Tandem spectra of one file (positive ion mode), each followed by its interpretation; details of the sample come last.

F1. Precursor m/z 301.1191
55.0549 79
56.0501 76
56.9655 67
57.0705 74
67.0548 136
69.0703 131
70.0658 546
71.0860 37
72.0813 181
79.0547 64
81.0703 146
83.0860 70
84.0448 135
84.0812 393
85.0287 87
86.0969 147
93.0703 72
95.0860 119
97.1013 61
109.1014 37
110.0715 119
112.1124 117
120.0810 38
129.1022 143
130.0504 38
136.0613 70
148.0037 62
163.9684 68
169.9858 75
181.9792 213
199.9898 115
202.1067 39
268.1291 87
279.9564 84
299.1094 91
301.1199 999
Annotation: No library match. No confident formula. Small ions: 130.0504 C5H8NO3+, 120.0810 C8H10N+, 110.0715 C5H8N3+, 109.1014 C8H13+, 97.1013 C7H13+, 95.0860 C7H11+, 93.0703 C7H9+, 86.0969 C5H12N+, 85.0287 C4H5O2+, 84.0812 C5H10N+, 84.0448 C4H6NO+, 83.0860 C6H11+, 81.0703 C6H9+, 79.0547 C6H7+, 72.0813 C4H10N+, 71.0860 C5H11+, 70.0658 C4H8N+, 69.0703 C5H9+, 67.0548 C5H7+, 57.0705 C4H9+, 56.0501 C3H6N+, 55.0549 C4H7+. Elutes at 2.0 min.

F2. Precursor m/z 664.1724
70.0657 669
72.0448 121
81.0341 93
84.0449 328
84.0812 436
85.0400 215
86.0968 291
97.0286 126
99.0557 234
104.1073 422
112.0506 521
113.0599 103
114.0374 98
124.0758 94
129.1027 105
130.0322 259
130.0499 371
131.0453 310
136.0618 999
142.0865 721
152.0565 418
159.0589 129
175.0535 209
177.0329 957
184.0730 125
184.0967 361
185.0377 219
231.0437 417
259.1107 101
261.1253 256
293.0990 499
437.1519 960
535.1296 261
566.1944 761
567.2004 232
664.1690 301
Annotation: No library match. No confident formula. Small ions: 130.0499 C5H8NO3+, 129.1027 C6H13N2O+, 112.0506 C4H6N3O+, 104.1073 C5H14NO+, 99.0557 C4H7N2O+, 97.0286 C5H5O2+, 86.0968 C5H12N+, 85.0400 C3H5N2O+, 84.0812 C5H10N+, 84.0449 C4H6NO+, 81.0341 C5H5O+, 72.0448 C3H6NO+, 70.0657 C4H8N+. Elutes at 2.0 min.

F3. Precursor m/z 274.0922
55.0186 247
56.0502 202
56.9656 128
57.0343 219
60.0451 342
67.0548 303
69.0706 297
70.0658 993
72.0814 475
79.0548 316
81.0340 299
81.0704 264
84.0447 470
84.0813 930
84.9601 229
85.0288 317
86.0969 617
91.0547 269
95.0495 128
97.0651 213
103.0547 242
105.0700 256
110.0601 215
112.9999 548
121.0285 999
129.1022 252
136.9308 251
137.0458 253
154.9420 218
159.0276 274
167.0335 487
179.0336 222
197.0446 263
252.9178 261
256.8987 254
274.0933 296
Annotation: Tentatively 5-N-Acetyl-2-deoxy-2,3-didehydro-neuraminic acid, CC(=O)NC1C(O)C=C(C(=O)O)OC1C(O)C(O)CO (C11H17NO8, [M+H-H2O]+). Confidence 0.52. Elutes at 2.0 min.
Peaks: 55.0186 C3H3O+; 56.0502 C3H6N+; 57.0343 C3H5O+; 60.0451 C2H6NO+; 67.0548 C5H7+; 69.0706 C5H9+; 70.0658 C4H8N+; 72.0814 C4H10N+; 79.0548 C6H7+; 81.0340 C5H5O+; 81.0704 C6H9+; 84.0447 C4H6NO+; 84.0813 C5H10N+; 85.0288 C4H5O2+; 86.0969 C5H12N+; 91.0547 C7H7+; 95.0495 C6H7O+; 97.0651 C6H9O+; 103.0547 C8H7+; 105.0700 C8H9+; 110.0601 C6H8NO+; 121.0285 C7H5O2+; 137.0458 C4H9O5+; 167.0335 C8H7O4+; 179.0336 C9H7O4+ loss of C2H9NO3; 197.0446 C9H9O5+ loss of C2H7NO2
Ranked candidates: 5-N-Acetyl-2-deoxy-2,3-didehydro-neuraminic acid, CC(=O)NC1C(O)C=C(C(=O)O)OC1C(O)C(O)CO as [M+H-H2O]+ (52%); CC1=NC2C(C=C(C(=O)O)OC2C(O)C(O)CO)O1 as [M+H]+ (4%); not listed (44%)

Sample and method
Organism: Mus musculus
Mass spectrometer: Q Exactive
Sample: method: C8 column, positive mode, Q Exactive; treatment: vehicle; extract: methanol-water (1:1); latitude and longitude as deposited: 35.19 N, 97.44 W; material: heart slices
Project: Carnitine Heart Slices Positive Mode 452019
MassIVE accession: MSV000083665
